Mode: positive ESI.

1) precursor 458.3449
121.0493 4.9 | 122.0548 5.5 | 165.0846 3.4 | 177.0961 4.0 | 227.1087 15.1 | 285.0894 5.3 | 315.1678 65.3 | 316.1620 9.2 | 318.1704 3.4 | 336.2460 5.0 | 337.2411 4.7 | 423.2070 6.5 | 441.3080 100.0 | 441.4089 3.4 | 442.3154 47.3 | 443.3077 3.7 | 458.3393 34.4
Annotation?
Best ion formula, uncertain: C25H48NO6+. Another ion of the same compound would help confirm this. Retention 155 s.

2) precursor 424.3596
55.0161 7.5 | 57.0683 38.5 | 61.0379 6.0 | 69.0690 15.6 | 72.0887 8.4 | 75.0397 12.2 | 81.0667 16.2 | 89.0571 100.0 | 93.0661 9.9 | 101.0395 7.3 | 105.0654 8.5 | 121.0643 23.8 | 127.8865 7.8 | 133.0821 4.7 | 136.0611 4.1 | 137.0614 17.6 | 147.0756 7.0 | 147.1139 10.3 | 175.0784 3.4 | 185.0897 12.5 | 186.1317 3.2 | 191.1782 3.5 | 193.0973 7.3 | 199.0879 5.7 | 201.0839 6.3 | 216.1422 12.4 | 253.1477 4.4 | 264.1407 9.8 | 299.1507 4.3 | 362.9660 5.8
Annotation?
Composition C22H50NO6+; not identified further. A better scan would help confirm this. Much of the strong signal is not assigned to this ion. Retention 159 s.

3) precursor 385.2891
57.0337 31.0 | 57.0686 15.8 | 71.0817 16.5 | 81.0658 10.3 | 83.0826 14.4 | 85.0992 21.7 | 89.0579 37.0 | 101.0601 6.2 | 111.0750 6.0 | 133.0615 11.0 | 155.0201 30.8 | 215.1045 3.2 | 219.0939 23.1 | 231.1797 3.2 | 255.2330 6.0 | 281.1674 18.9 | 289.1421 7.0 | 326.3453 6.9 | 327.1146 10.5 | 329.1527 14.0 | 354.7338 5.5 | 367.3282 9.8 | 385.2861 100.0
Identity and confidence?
Fragments with one fitting formula: 89.0579 C4H9O2+, 57.0686 C4H9+, 57.0337 C3H5O+. Possible markers: 89.0579 (polyethylene glycol unit). No formula scored well. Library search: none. Retention 160 s.

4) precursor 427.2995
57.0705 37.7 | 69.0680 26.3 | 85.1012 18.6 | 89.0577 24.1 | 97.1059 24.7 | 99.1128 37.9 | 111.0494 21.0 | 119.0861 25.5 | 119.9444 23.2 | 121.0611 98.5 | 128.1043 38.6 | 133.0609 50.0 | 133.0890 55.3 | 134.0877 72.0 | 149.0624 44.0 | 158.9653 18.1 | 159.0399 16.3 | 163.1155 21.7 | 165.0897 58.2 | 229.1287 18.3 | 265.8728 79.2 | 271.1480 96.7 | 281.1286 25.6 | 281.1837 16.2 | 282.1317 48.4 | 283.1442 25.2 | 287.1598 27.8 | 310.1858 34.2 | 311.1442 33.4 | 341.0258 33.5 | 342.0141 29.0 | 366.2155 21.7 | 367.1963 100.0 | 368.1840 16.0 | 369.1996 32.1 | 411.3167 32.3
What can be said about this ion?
Fragments with one fitting formula: 85.1012 C6H13+, 69.0680 C5H9+, 57.0705 C4H9+. No formula scored well. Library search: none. Retention 161 s.

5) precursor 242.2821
57.0311 3.7 | 57.0682 100.0 (C4H9+) | 69.0314 4.6 | 69.0663 8.1 | 71.0546 4.4 | 71.0831 55.0 | 85.0246 6.5 | 85.1007 6.8 (C6H13+) | 97.1010 3.4 | 138.0548 5.8 | 195.0885 3.1 | 215.1369 3.1 | 215.2489 16.2 | 242.2814 16.8 (C16H36N+ (precursor))
Identity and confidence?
Composition C16H36N+; not identified further. Class: Organonitrogen compounds. A better scan would help confirm this. Retention 159 s.

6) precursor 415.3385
55.0555 42.4 (C4H7+) | 57.0337 96.2 (C3H5O+) | 71.0855 13.8 (C5H11+) | 73.0466 19.0 | 75.0441 100.0 (C3H7O2+) | 81.0687 25.5 (C6H9+) | 83.0485 12.6 (C5H7O+) | 86.1024 30.4 | 87.0471 31.4 | 88.0735 20.4 | 95.0869 50.0 | 97.0996 14.0 (C7H13+) | 99.1169 13.9 (C7H15+) | 109.0986 17.5 | 119.0866 31.1 (C9H11+) | 120.0886 10.5 | 131.0720 30.3 | 133.0854 35.4 | 137.1335 31.1 (C10H17+) | 139.1052 13.4 | 139.9909 7.5 | 191.0134 23.5 | 263.2050 3.5 | 267.2625 27.6 | 267.2804 23.8 | 297.2849 8.2 | 341.3030 9.9 (C21H41O3+ (loss of C3H6O2)) | 345.2384 4.0 | 397.3061 7.8
Annotation?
Ion C24H47O5+, likely [M+H]+ of C24H46O5; structure open. Class: Glycerolipids. A better scan would help confirm this. Retention 172 s.

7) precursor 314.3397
55.0510 1.4 | 57.0688 1.4 (C4H9+) | 99.1197 1.2 | 109.1049 0.9 | 125.1294 3.5 | 164.1032 2.7 | 259.1004 1.1 | 296.3300 30.3 (C20H42N+ (loss of H2O)) | 297.3359 9.2 | 298.3301 3.7 | 299.3304 1.0 | 314.3395 100.0 (C20H44NO+ (precursor))
What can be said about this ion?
Tentatively the lipid SPB 20:0;O (C20H43NO, [M+H]+). A better scan would help confirm this. Retention 170 s.

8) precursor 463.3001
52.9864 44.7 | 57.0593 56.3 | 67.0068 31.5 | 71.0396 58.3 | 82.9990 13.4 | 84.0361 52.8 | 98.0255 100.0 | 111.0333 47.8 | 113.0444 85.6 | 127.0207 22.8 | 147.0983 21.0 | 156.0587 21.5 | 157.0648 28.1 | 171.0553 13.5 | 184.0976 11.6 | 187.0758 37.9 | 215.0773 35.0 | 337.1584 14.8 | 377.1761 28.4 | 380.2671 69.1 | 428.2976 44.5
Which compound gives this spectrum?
Best ion formula, uncertain: C25H44NaO6+. A better scan would help confirm this. Retention 155 s.

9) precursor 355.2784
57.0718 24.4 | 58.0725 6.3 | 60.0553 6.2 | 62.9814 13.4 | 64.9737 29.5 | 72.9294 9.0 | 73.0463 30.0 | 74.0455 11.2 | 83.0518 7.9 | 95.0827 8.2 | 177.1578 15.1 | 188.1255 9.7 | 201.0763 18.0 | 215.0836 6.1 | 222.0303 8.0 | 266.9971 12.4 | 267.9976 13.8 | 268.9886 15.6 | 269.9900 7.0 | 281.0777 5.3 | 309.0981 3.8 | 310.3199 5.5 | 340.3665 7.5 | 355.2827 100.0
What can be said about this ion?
Reads as siloxane background ion. A better scan would help confirm this. Retention 168 s.

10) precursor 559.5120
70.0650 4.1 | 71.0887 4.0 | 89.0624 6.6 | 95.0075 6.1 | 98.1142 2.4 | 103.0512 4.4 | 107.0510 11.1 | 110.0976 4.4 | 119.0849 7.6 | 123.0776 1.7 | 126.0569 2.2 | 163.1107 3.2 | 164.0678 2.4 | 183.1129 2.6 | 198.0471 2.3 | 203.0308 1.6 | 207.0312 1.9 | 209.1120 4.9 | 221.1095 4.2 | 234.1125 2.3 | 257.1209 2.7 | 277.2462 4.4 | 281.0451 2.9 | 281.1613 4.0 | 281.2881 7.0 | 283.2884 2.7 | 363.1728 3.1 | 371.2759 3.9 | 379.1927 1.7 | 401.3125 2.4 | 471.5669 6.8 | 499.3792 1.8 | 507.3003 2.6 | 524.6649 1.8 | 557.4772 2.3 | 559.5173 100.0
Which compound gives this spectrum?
Composition C34H68N2NaO2+; not identified further. Another ion of the same compound would help confirm this. Retention 166 s.

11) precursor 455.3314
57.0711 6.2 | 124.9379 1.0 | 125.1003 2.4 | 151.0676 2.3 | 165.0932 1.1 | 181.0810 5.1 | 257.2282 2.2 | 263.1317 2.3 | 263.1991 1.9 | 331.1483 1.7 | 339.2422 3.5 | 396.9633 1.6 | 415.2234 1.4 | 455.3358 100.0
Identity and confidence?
Best ion formula, uncertain: C24H48NaO6+. A better scan would help confirm this. Retention 173 s.

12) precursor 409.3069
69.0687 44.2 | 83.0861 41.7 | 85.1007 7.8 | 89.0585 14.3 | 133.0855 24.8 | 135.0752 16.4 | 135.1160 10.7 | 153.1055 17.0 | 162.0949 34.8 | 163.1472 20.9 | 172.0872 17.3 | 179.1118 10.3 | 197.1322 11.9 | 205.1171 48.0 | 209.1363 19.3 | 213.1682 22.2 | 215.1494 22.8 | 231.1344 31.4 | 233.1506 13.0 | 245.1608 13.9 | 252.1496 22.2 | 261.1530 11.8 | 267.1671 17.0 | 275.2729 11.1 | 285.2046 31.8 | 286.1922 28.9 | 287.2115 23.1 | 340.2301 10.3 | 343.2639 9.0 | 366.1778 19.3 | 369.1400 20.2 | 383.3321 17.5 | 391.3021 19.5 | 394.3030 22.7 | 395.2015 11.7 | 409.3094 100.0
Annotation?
Fragments with one fitting formula: 89.0585 C4H9O2+, 85.1007 C6H13+, 83.0861 C6H11+, 69.0687 C5H9+. Possible markers: 89.0585 (polyethylene glycol unit). No formula scored well. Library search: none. Retention 172 s.

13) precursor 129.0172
60.0808 20.6 | 68.9955 100.0 (C3HO2+ (loss of C2H4O2)) | 111.0076 20.5 (C5H3O3+ (loss of H2O))
Annotation?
Ion C5H5O4+, likely [M+H]+ of C5H4O4; structure open. Retention 162 s.
Structure candidates for C5H4O4 [M+H]+, most likely first: 1,4-dioxepine-5,7-dione, O=C1CC(=O)OC=CO1: 0.28; 4-hydroxy-3H-pyran-2,6-dione, O=C1C=C(O)CC(=O)O1: 0.04; not listed: 0.68

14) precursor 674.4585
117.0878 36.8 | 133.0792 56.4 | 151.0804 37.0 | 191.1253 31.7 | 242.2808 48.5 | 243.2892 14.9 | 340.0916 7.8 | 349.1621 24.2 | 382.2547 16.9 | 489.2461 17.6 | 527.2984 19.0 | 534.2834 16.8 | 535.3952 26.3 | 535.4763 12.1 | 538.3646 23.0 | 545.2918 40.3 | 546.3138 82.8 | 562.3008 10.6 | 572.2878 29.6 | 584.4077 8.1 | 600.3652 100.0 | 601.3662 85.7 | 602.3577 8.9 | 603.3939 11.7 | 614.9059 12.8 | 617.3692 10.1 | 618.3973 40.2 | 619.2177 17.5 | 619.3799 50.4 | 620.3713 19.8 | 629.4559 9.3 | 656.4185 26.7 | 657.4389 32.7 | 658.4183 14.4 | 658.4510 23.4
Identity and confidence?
Best ion formula, uncertain: C39H64NO8+. A better scan would help confirm this. Retention 170 s.

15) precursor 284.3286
57.0697 8.4 (C4H9+) | 58.0643 1.1 (C3H8N+) | 59.0666 1.2 | 60.0819 19.1 (C3H10N+) | 61.0837 2.2 | 71.0878 1.6 | 85.1008 1.9 (C6H13+) | 132.1628 0.9 | 190.1285 0.8 | 284.3310 100.0 (C19H42N+ (precursor))
What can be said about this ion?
[M]+ of C19H42N; probably cetrimonium, CCCCCCCCCCCCCCCC[N+](C)(C)C or a near isomer. Class: Organonitrogen compounds. Retention 174 s.
Structure candidates for C19H42N [M]+, most likely first: cetrimonium, CCCCCCCCCCCCCCCC[N+](C)(C)C: 0.77; not listed: 0.23

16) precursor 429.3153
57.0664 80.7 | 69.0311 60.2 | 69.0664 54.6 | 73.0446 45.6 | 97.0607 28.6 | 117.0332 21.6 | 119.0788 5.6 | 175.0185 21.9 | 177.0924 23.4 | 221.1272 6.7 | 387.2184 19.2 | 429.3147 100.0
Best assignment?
Best ion formula, uncertain: C22H46NaO6+. Another ion of the same compound would help confirm this. Retention 158 s.

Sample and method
Sample origin: Antarctic bacteria
MS platform: Agilent QTOF
Preparation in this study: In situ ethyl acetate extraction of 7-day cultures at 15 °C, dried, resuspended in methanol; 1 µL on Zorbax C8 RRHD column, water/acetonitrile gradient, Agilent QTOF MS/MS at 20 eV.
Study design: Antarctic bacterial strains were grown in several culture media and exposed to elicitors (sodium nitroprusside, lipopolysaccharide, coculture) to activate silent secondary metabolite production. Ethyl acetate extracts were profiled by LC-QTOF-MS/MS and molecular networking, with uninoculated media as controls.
Sample metadata: medium: SCA; treatment: sodium nitroprusside (SNP)
Dataset: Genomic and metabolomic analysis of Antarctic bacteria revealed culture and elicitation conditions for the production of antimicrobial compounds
Keywords: Metabolome, Antarctic, Bacteria
